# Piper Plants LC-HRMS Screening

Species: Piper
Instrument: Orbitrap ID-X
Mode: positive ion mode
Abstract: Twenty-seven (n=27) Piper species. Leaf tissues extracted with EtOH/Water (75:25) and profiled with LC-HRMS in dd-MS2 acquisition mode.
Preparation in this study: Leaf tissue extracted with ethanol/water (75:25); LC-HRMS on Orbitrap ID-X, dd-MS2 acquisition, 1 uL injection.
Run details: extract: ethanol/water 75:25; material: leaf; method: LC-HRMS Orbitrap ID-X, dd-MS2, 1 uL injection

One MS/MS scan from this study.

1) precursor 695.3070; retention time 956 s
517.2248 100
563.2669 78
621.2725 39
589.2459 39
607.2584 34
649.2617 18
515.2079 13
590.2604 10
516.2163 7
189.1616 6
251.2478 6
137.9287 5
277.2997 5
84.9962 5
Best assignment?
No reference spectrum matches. Formula candidates: C38H48N4NaO3S2+ (93% of fragment height).
